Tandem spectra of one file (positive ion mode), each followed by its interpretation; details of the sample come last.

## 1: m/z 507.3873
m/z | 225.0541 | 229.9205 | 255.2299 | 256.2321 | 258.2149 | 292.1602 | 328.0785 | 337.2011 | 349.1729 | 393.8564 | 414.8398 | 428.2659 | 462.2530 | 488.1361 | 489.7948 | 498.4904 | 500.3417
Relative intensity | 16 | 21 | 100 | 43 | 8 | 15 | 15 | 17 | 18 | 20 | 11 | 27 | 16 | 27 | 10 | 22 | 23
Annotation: Best ion formula, uncertain: C27H55O8+. Another ion of the same compound would help confirm this. Much of the strong signal is not assigned to this ion. RT = 7.5 min

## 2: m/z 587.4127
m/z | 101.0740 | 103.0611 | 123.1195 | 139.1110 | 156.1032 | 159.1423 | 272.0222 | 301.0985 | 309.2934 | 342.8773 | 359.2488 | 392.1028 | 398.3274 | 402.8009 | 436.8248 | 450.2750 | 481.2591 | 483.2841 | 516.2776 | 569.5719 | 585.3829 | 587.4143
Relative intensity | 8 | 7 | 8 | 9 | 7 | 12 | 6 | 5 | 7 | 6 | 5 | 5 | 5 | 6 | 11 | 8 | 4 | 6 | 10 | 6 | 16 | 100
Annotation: Best ion formula, uncertain: C30H60NaO9+. Another ion of the same compound would help confirm this. RT = 7.6 min

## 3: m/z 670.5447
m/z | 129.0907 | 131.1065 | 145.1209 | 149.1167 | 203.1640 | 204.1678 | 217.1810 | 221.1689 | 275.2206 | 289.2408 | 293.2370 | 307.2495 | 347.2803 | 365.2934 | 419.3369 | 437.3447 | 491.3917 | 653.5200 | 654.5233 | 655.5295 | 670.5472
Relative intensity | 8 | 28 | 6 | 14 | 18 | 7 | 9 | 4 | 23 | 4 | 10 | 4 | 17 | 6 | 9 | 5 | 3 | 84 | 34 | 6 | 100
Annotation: Precursor loses NH3 to 653.5200. Ranked ion formulas (unconfirmed): C42H72NO5+ 0.60. The first would be C42H68O5 as [M+NH4]+. Under C42H72NO5+: main product ions: 653.5200 C42H69O5+, 437.3447 C30H45O2+, 347.2803 C19H39O5+, 307.2495 C16H35O5+, 275.2206 C15H31O4+, 217.1810 C12H25O3+, 203.1640 C11H23O3+, 149.1167 C7H17O3+, 145.1209 C8H17O2+, 131.1065 C7H15O2+, 129.0907 C7H13O2+. RT = 7.6 min

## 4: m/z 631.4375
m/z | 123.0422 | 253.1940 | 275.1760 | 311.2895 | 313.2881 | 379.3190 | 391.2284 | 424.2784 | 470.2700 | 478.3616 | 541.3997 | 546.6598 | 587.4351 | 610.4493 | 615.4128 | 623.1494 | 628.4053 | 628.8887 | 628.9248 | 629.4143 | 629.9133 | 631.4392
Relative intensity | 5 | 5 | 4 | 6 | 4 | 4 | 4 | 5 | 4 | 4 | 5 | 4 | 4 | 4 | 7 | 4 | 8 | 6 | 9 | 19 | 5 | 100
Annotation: Best ion formula, uncertain: C32H64NaO10+. Another ion of the same compound would help confirm this. RT = 7.6 min

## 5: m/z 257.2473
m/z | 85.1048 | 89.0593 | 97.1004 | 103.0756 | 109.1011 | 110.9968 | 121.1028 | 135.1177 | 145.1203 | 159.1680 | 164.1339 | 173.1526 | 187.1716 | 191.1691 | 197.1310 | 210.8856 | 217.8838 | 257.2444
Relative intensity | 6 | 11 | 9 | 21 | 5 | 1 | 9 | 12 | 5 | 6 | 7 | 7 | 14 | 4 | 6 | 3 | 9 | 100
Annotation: Ranked ion formulas (unconfirmed): C16H33O2+ 0.70. The first would be C16H32O2 as [M+H]+. Under C16H33O2+: assigned ions: 187.1716 C11H23O2+, 173.1526 C10H21O2+, 135.1177 C10H15+, 121.1028 C9H13+, 109.1011 C8H13+, 103.0756 C5H11O2+, 97.1004 C7H13+. RT = 7.6 min

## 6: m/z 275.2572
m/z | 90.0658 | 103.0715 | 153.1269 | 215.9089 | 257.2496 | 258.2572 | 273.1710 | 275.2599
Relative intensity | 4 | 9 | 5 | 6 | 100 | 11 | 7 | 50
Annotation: Ion C16H35O3+, likely [M+H]+ of C16H34O3; structure open. A better scan would help confirm this. Confidence 0.80. RT = 7.6 min.
Fragment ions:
257.2496 C16H33O2+ loss of H2O
275.2599 C16H35O3+ precursor

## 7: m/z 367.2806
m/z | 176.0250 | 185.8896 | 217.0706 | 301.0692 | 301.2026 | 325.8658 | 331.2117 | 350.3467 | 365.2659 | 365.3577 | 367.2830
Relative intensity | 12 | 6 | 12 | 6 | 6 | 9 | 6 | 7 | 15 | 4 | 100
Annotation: Composition C20H40NaO4+; not identified further. Another ion of the same compound would help confirm this. RT = 7.7 min

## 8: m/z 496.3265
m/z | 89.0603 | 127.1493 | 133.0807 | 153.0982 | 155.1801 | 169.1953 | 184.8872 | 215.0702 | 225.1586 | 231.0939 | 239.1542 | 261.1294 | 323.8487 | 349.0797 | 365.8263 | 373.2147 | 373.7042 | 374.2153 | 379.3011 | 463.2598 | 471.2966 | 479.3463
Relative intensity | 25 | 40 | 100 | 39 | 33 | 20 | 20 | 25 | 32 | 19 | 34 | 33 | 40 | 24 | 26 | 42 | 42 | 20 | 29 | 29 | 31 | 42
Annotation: Low-mass fragments fit 169.1953 C12H25+, 155.1801 C11H23+, 127.1493 C9H19+, 89.0603 C4H9O2+. RT = 7.7 min

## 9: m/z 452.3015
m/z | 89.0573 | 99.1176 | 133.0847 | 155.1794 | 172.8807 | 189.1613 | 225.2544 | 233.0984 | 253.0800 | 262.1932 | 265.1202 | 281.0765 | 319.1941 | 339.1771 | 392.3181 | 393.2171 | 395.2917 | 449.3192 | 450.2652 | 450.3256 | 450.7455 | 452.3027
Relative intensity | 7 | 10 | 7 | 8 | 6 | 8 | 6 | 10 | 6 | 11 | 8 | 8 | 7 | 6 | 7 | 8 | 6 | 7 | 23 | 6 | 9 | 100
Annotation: Low-mass fragments fit 155.1794 C11H23+, 99.1176 C7H15+. RT = 7.7 min

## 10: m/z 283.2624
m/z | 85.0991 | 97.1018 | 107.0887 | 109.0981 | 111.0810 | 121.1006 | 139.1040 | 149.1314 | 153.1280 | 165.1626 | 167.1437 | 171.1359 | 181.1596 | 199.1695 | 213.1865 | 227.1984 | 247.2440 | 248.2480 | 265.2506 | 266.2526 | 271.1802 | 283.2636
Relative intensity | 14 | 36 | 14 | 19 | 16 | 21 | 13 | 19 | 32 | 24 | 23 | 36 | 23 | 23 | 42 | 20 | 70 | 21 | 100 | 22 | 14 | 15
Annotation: Probably FA 18:1, C18H34O2, as [M+H]+. Confidence 0.87. RT = 7.8 min.
Fragment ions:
97.1018 C7H13+ loss of C11H22O2
111.0810 C7H11O+ loss of C11H24O
121.1006 C9H13+ loss of C9H22O2
149.1314 C11H17+ loss of C7H18O2
153.1280 C10H17O+ loss of C8H18O
165.1626 C12H21+ loss of C6H14O2
167.1437 C11H19O+ loss of C7H16O
181.1596 C12H21O+ loss of C6H14O
199.1695 C12H23O2+ loss of C6H12
213.1865 C13H25O2+ loss of C5H10
227.1984 C14H27O2+ loss of C4H8
247.2440 C18H31+ loss of 2 H2O
265.2506 C18H33O+ loss of H2O
283.2636 C18H35O2+ precursor

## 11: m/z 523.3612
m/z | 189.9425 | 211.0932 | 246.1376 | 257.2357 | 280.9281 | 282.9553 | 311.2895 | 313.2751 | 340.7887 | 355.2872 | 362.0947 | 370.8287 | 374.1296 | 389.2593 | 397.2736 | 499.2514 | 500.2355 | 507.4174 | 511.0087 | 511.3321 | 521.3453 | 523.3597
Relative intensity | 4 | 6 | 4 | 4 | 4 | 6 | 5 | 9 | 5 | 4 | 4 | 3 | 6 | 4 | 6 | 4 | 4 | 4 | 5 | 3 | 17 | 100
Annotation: Composition C28H52NaO7+; not identified further. Another ion of the same compound would help confirm this. RT = 7.8 min

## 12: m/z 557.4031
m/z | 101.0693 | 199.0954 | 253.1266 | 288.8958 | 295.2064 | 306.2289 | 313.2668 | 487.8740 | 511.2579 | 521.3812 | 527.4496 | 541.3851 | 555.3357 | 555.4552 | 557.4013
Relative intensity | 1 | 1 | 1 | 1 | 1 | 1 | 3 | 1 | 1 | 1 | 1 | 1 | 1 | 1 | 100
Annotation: Best ion formula, uncertain: C29H58NaO8+. Another ion of the same compound would help confirm this. RT = 7.8 min

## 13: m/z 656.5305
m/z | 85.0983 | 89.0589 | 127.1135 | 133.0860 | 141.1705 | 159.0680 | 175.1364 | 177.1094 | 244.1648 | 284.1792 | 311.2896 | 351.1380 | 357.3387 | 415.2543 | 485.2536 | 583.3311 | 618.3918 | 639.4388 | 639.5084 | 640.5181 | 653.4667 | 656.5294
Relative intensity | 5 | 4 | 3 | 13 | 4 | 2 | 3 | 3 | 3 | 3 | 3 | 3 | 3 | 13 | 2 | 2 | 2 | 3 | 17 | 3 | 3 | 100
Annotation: Best ion formula, uncertain: C34H74NO10+. Confidence 0.58. RT = 7.9 min.
Ranked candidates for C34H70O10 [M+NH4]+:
CCCCCCCCCCCCCCCCOCCOCCOCCOCCOCCOCCOCCOCCOCCO (0.19)
not listed (0.81)
Fragment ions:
127.1135 C8H15O+
357.3387 C22H45O3+
415.2543 C18H39O10+
639.5084 C34H71O10+ loss of NH3
656.5294 C34H74NO10+ precursor

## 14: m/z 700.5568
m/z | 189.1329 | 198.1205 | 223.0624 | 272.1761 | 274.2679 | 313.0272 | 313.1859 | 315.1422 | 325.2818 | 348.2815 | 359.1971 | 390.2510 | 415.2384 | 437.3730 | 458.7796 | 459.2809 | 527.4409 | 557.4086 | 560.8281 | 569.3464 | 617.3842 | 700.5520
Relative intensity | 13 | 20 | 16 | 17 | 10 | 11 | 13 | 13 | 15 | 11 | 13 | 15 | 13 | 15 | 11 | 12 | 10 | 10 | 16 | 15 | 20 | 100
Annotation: Best ion formula, uncertain: C36H78NO11+. A better scan would help confirm this. RT = 7.9 min

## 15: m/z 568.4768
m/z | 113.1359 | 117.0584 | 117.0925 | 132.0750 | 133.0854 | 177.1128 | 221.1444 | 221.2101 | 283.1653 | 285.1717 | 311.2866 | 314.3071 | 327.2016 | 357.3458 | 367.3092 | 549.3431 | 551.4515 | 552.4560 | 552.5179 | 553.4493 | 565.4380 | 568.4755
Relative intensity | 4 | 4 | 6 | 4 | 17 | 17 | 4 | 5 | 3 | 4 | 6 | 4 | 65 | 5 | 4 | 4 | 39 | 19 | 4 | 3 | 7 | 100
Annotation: Tentatively CCCCCCCCCCCCCCCCOCCOCCOCCOCCOCCOCCOCCO or a related isomer (C30H62O8, [M+NH4]+). Likely class: Organooxygen compounds. A better scan would help confirm this. Confidence 0.58. RT = 7.9 min.
Ranked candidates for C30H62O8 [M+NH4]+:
CCCCCCCCCCCCCCCCOCCOCCOCCOCCOCCOCCOCCO (0.58)
not listed (0.42)
Fragment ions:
117.0925 C6H13O2+
285.1717 C15H25O5+
327.2016 C14H31O8+
551.4515 C30H63O8+ loss of NH3
568.4755 C30H66NO8+ precursor

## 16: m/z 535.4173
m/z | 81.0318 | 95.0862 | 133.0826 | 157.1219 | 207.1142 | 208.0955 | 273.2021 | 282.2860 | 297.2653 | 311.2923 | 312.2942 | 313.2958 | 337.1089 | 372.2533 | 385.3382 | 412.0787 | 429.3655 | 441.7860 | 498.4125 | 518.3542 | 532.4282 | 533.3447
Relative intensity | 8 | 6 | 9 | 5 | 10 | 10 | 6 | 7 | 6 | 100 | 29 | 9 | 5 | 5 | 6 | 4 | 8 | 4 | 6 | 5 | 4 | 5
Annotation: Ion C29H59O8+, likely [M+H]+ of C29H58O8; structure open. Likely class: Glycerolipids. A better scan would help confirm this. Confidence 0.90. RT = 7.9 min.
Fragment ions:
81.0318 C5H5O+
95.0862 C7H11+
157.1219 C9H17O2+
311.2923 C20H39O2+

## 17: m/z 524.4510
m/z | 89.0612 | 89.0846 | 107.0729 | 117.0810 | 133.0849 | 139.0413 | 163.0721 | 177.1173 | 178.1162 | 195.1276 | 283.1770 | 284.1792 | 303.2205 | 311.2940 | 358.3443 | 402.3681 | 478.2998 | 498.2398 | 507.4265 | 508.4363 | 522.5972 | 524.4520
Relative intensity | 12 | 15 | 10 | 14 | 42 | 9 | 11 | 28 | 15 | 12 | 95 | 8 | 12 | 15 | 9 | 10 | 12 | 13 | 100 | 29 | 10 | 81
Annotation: [M+NH4]+ of C28H58O7; probably CCCCCCCCCCCCCCCCOCCOCCOCCOCCOCCOCCO or a near isomer. Confidence 0.71. RT = 7.9 min.
Ranked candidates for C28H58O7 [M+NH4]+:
CCCCCCCCCCCCCCCCOCCOCCOCCOCCOCCOCCO (0.71)
not listed (0.29)
Fragment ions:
283.1770 C12H27O7+
507.4265 C28H59O7+ loss of NH3
524.4520 C28H62NO7+ precursor

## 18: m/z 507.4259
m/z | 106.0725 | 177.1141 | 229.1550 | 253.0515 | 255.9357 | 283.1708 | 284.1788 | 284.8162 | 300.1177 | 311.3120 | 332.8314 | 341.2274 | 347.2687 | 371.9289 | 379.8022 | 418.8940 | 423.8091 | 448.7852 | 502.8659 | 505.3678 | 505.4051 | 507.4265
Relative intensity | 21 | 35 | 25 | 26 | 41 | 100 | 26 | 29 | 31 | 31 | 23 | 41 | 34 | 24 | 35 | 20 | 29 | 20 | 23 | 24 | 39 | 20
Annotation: Best ion formula, uncertain: C28H59O7+. Another ion of the same compound would help confirm this. Much of the strong signal is not assigned to this ion. RT = 7.9 min

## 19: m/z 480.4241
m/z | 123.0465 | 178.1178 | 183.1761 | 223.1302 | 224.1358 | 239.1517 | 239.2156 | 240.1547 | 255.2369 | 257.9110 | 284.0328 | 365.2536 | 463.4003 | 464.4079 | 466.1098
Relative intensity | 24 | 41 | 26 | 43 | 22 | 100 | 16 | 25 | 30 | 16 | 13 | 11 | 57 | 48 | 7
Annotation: Best ion formula, uncertain: C26H58NO6+. A better scan would help confirm this. RT = 8.0 min

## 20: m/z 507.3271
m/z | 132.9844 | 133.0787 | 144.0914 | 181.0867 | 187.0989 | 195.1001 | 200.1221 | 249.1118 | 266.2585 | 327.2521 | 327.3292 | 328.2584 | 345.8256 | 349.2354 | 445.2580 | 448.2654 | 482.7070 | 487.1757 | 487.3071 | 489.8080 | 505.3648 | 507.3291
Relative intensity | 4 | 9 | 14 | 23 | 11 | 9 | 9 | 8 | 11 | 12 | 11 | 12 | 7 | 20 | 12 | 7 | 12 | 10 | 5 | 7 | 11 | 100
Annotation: Best ion formula, uncertain: C27H48NaO7+. A better scan would help confirm this. Confidence 0.73. RT = 8.0 min.
Fragment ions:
181.0867 C10H13O3+
327.3292 C21H43O2+ loss of C6H5NaO5
507.3291 C27H48NaO7+ precursor

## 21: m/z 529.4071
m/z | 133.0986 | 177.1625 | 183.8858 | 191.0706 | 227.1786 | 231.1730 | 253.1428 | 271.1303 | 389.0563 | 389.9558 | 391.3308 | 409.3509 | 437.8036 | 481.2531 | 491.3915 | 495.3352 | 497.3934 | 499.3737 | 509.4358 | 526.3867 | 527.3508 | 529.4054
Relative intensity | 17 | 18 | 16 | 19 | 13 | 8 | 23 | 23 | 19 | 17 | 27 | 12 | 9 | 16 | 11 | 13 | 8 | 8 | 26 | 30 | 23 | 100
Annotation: Composition C28H58NaO7+; not identified further. Another ion of the same compound would help confirm this. RT = 8.0 min

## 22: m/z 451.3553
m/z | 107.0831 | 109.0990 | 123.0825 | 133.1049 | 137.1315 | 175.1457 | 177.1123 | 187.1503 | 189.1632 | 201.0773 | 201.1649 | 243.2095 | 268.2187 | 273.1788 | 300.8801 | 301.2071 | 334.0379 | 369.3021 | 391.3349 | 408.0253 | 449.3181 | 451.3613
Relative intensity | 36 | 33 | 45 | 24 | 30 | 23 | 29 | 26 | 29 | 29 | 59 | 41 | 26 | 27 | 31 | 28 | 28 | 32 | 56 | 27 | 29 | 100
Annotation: Composition C31H47O2+; not identified further. A better scan would help confirm this. RT = 8.0 min

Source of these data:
Sample origin: Homo sapiens
Acquired on: maXis
Study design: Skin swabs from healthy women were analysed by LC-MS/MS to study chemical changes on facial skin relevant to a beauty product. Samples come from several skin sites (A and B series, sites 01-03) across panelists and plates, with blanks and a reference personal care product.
Extract: ethanol-water 1:1
Material: facial skin swab
Method: C18 reverse phase, ESI positive, maXis
Clinical group: healthy
Data set: Shiseido skin samples
Tags: skin, beauty products
Repository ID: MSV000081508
